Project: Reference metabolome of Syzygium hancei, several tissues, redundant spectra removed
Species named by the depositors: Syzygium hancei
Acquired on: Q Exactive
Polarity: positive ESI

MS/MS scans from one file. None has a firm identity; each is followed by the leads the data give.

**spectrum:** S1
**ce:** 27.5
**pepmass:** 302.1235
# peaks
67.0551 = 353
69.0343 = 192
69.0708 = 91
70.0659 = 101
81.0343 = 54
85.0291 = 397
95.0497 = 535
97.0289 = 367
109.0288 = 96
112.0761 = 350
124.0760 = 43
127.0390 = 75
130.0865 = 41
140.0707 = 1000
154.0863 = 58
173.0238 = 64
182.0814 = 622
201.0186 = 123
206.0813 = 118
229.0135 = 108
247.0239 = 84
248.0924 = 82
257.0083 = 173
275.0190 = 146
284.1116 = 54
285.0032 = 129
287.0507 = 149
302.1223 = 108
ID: Likely formula C13H19NO7 ([M+H]+, ion C13H20NO7+). (p = 0.84).
Annotated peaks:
- m/z 67.0551 C5H7+
- m/z 69.0343 C4H5O+
- m/z 69.0708 C5H9+
- m/z 70.0659 C4H8N+
- m/z 81.0343 C5H5O+
- m/z 85.0291 C4H5O2+
- m/z 95.0497 C6H7O+
- m/z 97.0289 C5H5O2+
- m/z 109.0288 C6H5O2+
- m/z 112.0761 C6H10NO+
- m/z 124.0760 C7H10NO+
- m/z 127.0390 C6H7O3+
- m/z 130.0865 C6H12NO2+
- m/z 140.0707 C7H10NO2+
- m/z 154.0863 C8H12NO2+
- m/z 182.0814 C9H12NO3+
- m/z 206.0813 C11H12NO3+ (loss of C2H8O4)
- m/z 248.0924 C13H14NO4+ (loss of 3 H2O)
- m/z 302.1223 C13H20NO7+ precursor
Structure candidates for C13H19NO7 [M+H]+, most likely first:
- CCC1=C(C)C(=O)N(C2OC(CO)C(O)C(O)C2O)C1=O, p=0.39
- not listed, p=0.61

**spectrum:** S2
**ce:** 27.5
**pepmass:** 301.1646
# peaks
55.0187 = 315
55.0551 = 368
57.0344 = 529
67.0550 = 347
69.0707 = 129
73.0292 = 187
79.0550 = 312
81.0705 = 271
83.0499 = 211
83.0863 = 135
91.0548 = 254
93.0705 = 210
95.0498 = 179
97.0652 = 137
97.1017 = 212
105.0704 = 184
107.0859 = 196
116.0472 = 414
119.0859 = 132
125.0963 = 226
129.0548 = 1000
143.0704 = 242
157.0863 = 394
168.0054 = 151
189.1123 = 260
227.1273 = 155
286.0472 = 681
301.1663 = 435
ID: Likely formula C15H24O6 ([M+H]+, ion C15H25O6+). (p = 0.83).
Annotated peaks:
- m/z 55.0187 C3H3O+
- m/z 55.0551 C4H7+
- m/z 57.0344 C3H5O+
- m/z 67.0550 C5H7+
- m/z 69.0707 C5H9+
- m/z 73.0292 C3H5O2+
- m/z 79.0550 C6H7+
- m/z 81.0705 C6H9+
- m/z 83.0499 C5H7O+
- m/z 83.0863 C6H11+
- m/z 91.0548 C7H7+
- m/z 93.0705 C7H9+
- m/z 95.0498 C6H7O+
- m/z 97.0652 C6H9O+
- m/z 97.1017 C7H13+
- m/z 105.0704 C8H9+
- m/z 107.0859 C8H11+
- m/z 119.0859 C9H11+
- m/z 125.0963 C8H13O+
- m/z 129.0548 C6H9O3+
- m/z 143.0704 C7H11O3+
- m/z 157.0863 C8H13O3+
- m/z 189.1123 C9H17O4+
- m/z 227.1273 C12H19O4+ (loss of C3H6O2)
- m/z 301.1663 C15H25O6+ precursor
Structure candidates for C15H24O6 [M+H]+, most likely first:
- bis(oxiran-2-ylmethyl) nonanedioate, O=C(CCCCCCCC(=O)OCC1CO1)OCC1CO1, p=0.49
- 2-[[2,3-bis(oxiran-2-ylmethoxy)cyclohexyl]oxymethyl]oxirane, C1CC(OCC2CO2)C(OCC2CO2)C(OCC2CO2)C1, p=0.05
- not listed, p=0.46

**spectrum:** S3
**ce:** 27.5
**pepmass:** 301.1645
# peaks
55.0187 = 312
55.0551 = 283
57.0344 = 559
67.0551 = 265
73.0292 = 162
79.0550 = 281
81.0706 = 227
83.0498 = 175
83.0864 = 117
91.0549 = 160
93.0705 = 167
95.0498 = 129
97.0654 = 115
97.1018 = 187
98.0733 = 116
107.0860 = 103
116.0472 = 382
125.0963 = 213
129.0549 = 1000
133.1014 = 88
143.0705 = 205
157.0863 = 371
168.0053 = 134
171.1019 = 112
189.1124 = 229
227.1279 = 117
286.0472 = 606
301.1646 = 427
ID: Likely formula C15H24O6 ([M+H]+, ion C15H25O6+). (p = 0.83).
Annotated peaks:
- m/z 55.0187 C3H3O+
- m/z 55.0551 C4H7+
- m/z 57.0344 C3H5O+
- m/z 67.0551 C5H7+
- m/z 73.0292 C3H5O2+
- m/z 79.0550 C6H7+
- m/z 81.0706 C6H9+
- m/z 83.0498 C5H7O+
- m/z 83.0864 C6H11+
- m/z 91.0549 C7H7+
- m/z 93.0705 C7H9+
- m/z 95.0498 C6H7O+
- m/z 97.0654 C6H9O+
- m/z 97.1018 C7H13+
- m/z 107.0860 C8H11+
- m/z 125.0963 C8H13O+
- m/z 129.0549 C6H9O3+
- m/z 133.1014 C10H13+
- m/z 143.0705 C7H11O3+
- m/z 157.0863 C8H13O3+
- m/z 171.1019 C9H15O3+
- m/z 189.1124 C9H17O4+
- m/z 227.1279 C12H19O4+ (loss of C3H6O2)
- m/z 301.1646 C15H25O6+ precursor
Structure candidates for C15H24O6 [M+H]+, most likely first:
- bis(oxiran-2-ylmethyl) nonanedioate, O=C(CCCCCCCC(=O)OCC1CO1)OCC1CO1, p=0.49
- 2-[[2,3-bis(oxiran-2-ylmethoxy)cyclohexyl]oxymethyl]oxirane, C1CC(OCC2CO2)C(OCC2CO2)C(OCC2CO2)C1, p=0.05
- not listed, p=0.46

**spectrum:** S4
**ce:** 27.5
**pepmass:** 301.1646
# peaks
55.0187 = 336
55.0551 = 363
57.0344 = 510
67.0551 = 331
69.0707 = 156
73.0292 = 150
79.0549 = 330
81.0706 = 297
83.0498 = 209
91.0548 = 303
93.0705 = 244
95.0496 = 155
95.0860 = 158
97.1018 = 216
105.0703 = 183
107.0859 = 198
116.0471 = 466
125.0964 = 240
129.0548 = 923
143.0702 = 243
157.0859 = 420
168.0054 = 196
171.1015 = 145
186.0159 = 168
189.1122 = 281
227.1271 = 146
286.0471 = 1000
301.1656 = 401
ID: Likely formula C15H24O6 ([M+H]+, ion C15H25O6+). (p = 0.82).
Annotated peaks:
- m/z 55.0187 C3H3O+
- m/z 55.0551 C4H7+
- m/z 57.0344 C3H5O+
- m/z 67.0551 C5H7+
- m/z 69.0707 C5H9+
- m/z 73.0292 C3H5O2+
- m/z 79.0549 C6H7+
- m/z 81.0706 C6H9+
- m/z 83.0498 C5H7O+
- m/z 91.0548 C7H7+
- m/z 93.0705 C7H9+
- m/z 95.0496 C6H7O+
- m/z 95.0860 C7H11+
- m/z 97.1018 C7H13+
- m/z 105.0703 C8H9+
- m/z 107.0859 C8H11+
- m/z 125.0964 C8H13O+
- m/z 129.0548 C6H9O3+
- m/z 143.0702 C7H11O3+
- m/z 157.0859 C8H13O3+
- m/z 171.1015 C9H15O3+
- m/z 189.1122 C9H17O4+
- m/z 301.1656 C15H25O6+ precursor
Structure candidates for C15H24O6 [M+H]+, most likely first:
- bis(oxiran-2-ylmethyl) nonanedioate, O=C(CCCCCCCC(=O)OCC1CO1)OCC1CO1, p=0.49
- 2-[[2,3-bis(oxiran-2-ylmethoxy)cyclohexyl]oxymethyl]oxirane, C1CC(OCC2CO2)C(OCC2CO2)C(OCC2CO2)C1, p=0.05
- not listed, p=0.46

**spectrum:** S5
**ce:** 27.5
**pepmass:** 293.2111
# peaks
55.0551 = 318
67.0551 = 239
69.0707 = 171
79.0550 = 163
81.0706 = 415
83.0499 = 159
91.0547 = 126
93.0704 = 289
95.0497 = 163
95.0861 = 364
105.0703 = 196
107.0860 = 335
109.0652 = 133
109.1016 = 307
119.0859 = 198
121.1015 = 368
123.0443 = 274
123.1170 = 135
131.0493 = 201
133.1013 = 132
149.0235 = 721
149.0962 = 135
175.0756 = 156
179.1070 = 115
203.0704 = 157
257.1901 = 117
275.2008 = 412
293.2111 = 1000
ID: Ion formula C18H29O3+; adduct and structure open. (p = 1.00).
Annotated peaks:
- m/z 55.0551 C4H7+
- m/z 67.0551 C5H7+
- m/z 69.0707 C5H9+
- m/z 79.0550 C6H7+
- m/z 81.0706 C6H9+
- m/z 83.0499 C5H7O+
- m/z 91.0547 C7H7+
- m/z 93.0704 C7H9+
- m/z 95.0497 C6H7O+
- m/z 95.0861 C7H11+
- m/z 105.0703 C8H9+
- m/z 107.0860 C8H11+
- m/z 109.0652 C7H9O+
- m/z 109.1016 C8H13+
- m/z 119.0859 C9H11+
- m/z 121.1015 C9H13+
- m/z 123.0443 C7H7O2+
- m/z 123.1170 C9H15+
- m/z 131.0493 C9H7O+
- m/z 133.1013 C10H13+
- m/z 149.0962 C10H13O+
- m/z 179.1070 C11H15O2+
- m/z 257.1901 C18H25O+ (loss of 2 H2O)
- m/z 275.2008 C18H27O2+ (loss of H2O)
- m/z 293.2111 C18H29O3+ precursor

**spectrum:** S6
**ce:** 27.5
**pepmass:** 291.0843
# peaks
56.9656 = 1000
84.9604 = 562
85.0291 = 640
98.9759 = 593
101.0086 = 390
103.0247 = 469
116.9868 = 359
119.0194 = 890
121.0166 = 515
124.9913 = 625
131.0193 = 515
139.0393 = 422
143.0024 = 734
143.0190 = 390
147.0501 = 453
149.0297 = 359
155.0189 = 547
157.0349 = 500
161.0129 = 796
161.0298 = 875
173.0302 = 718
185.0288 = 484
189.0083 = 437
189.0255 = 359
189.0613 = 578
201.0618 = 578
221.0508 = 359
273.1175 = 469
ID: Low-mass fragments fit 139.0393 C7H7O3+.

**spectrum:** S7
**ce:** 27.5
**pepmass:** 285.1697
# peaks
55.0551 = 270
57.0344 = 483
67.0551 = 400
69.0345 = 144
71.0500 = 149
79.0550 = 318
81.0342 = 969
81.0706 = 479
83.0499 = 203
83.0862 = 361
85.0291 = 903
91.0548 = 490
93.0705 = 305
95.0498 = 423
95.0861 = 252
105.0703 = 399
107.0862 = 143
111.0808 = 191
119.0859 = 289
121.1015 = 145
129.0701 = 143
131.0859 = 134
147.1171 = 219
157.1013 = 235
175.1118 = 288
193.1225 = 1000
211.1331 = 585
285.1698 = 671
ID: Likely formula C15H24O5 ([M+H]+, ion C15H25O5+). Likely class: Fatty Acyls. (p = 0.73).
Annotated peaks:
- m/z 55.0551 C4H7+
- m/z 57.0344 C3H5O+
- m/z 67.0551 C5H7+
- m/z 69.0345 C4H5O+
- m/z 71.0500 C4H7O+
- m/z 79.0550 C6H7+
- m/z 81.0342 C5H5O+
- m/z 81.0706 C6H9+
- m/z 83.0499 C5H7O+
- m/z 83.0862 C6H11+
- m/z 85.0291 C4H5O2+
- m/z 91.0548 C7H7+
- m/z 93.0705 C7H9+
- m/z 95.0498 C6H7O+
- m/z 95.0861 C7H11+
- m/z 105.0703 C8H9+
- m/z 107.0862 C8H11+
- m/z 111.0808 C7H11O+
- m/z 119.0859 C9H11+
- m/z 121.1015 C9H13+
- m/z 129.0701 C10H9+
- m/z 131.0859 C10H11+
- m/z 147.1171 C11H15+
- m/z 157.1013 C12H13+
- m/z 175.1118 C12H15O+
- m/z 193.1225 C12H17O2+ (loss of C3H8O3)
- m/z 211.1331 C12H19O3+ (loss of C3H6O2)
- m/z 285.1698 C15H25O5+ precursor
Structure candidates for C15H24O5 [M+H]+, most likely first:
- O=C(CCCCCCCc1ccco1)OCC(O)CO (in silico), p=0.11
- CCC=CCC1C(=O)CCC1CC(=O)OCC(O)CO, p=0.10
- not listed, p=0.79

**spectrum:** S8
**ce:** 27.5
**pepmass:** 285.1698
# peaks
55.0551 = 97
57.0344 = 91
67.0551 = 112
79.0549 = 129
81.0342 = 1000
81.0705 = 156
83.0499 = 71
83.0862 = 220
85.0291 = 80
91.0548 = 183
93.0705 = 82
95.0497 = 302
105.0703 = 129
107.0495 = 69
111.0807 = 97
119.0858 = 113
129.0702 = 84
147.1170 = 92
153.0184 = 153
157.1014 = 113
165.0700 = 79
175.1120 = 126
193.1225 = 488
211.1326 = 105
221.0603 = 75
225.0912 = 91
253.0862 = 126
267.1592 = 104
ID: Likely formula C15H24O5 ([M+H]+, ion C15H25O5+). (p = 0.71).
Annotated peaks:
- m/z 55.0551 C4H7+
- m/z 57.0344 C3H5O+
- m/z 67.0551 C5H7+
- m/z 79.0549 C6H7+
- m/z 81.0342 C5H5O+
- m/z 81.0705 C6H9+
- m/z 83.0499 C5H7O+
- m/z 83.0862 C6H11+
- m/z 85.0291 C4H5O2+
- m/z 91.0548 C7H7+
- m/z 93.0705 C7H9+
- m/z 95.0497 C6H7O+
- m/z 105.0703 C8H9+
- m/z 107.0495 C7H7O+
- m/z 111.0807 C7H11O+
- m/z 119.0858 C9H11+
- m/z 129.0702 C10H9+
- m/z 147.1170 C11H15+
- m/z 153.0184 C7H5O4+
- m/z 157.1014 C12H13+
- m/z 175.1120 C12H15O+
- m/z 193.1225 C12H17O2+ (loss of C3H8O3)
- m/z 211.1326 C12H19O3+ (loss of C3H6O2)
- m/z 267.1592 C15H23O4+ (loss of H2O)
Structure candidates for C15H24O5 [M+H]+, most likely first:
- O=C(CCCCCCCc1ccco1)OCC(O)CO (in silico), p=0.11
- CCC=CCC1C(=O)CCC1CC(=O)OCC(O)CO, p=0.10
- not listed, p=0.79
